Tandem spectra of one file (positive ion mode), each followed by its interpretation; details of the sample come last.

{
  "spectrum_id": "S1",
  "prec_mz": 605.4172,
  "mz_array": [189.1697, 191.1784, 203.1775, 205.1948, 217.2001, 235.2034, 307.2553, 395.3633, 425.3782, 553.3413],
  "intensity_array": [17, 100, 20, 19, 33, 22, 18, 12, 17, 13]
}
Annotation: Ion formula probably C39H57O5+. tR 8.3 min.

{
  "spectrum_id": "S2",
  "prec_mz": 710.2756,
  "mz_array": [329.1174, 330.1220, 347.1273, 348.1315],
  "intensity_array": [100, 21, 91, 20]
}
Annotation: Likely formula C22H18O4 ([2M+NH4]+, ion C44H40NO8+). This ion alone may not settle the call. Estimated probability 0.81. tR 6.9 min.
Peaks:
  329.1174: C22H17O3+
  347.1273: C22H19O4+

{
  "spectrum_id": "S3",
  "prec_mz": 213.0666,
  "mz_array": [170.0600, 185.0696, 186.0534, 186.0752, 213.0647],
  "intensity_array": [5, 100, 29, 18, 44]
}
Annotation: Ion formula C12H9N2O2+; adduct and structure open. This scan alone may not settle the call. tR 4.1 min.

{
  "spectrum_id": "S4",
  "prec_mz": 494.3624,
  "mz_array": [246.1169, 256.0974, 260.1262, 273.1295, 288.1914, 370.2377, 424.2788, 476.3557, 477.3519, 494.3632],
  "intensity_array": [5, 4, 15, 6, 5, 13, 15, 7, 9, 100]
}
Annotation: Ion formula probably C32H48NO3+. This ion alone may not settle the call. tR 9.5 min.

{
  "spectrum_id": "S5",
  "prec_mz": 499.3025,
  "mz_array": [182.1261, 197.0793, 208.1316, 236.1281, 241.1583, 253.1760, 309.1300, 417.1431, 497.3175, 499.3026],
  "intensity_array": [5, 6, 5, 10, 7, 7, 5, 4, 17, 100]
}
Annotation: Ion formula probably C28H44NaO6+. This ion alone may not settle the call. tR 8.2 min.

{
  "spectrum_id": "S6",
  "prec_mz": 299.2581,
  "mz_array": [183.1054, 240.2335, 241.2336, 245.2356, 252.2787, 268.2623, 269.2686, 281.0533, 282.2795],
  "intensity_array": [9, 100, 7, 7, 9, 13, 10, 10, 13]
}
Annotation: Ion formula probably C18H35O3+. This spectrum alone may not be enough to confirm it. Some main peaks are unassigned, so the spectrum may be mixed. tR 6.2 min.

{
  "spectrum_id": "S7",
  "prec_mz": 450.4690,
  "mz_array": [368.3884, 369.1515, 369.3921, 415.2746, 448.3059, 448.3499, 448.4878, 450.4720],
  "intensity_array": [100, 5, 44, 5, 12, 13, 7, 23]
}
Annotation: Ion formula probably C30H60NO+. This scan alone may not settle the call. Estimated probability 0.65. tR 11.6 min.
Peaks:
  368.3884: C24H50NO+ loss of C6H10

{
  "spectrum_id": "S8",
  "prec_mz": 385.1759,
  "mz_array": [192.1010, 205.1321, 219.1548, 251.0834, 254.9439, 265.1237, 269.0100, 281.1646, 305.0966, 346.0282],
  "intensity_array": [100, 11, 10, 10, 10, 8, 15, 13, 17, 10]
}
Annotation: Likely formula C21H24N2O5 ([M+H]+, ion C21H25N2O5+). Estimated probability 0.73. tR 3.8 min.
Peaks:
  192.1010: C11H14NO2+ loss of C10H11NO3
  281.1646: C18H21N2O+ loss of C3H4O4

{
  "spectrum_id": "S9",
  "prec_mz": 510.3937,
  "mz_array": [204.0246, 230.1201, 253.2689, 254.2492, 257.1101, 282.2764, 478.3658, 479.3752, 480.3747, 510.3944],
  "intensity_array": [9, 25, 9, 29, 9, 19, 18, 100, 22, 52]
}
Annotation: Ion formula probably C33H52NO3+. Estimated probability 0.58. tR 10.6 min.
Peaks:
  478.3658: C32H48NO2+ loss of CH4O
  479.3752: C32H49NO2+•
  510.3944: precursor

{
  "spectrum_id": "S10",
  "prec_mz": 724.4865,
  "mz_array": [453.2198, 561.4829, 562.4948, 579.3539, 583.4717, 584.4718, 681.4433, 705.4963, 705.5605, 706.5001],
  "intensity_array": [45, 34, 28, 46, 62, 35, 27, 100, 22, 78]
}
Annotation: Ion formula probably C40H71NO8P+. This scan alone may not settle the call. tR 11.2 min.

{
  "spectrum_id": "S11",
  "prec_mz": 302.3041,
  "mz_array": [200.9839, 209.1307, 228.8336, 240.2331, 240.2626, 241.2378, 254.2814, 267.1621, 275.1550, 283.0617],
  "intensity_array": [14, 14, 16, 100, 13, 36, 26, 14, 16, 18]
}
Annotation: Ion formula probably C18H40NO2+. Some main peaks are unassigned, so the spectrum may be mixed. tR 6.4 min.

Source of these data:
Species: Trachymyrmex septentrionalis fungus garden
MS platform: maXis
Material: fungus garden
Method: C18 reversed phase, ESI, maXis Q-TOF
Extract: dichloromethane/methanol
Study: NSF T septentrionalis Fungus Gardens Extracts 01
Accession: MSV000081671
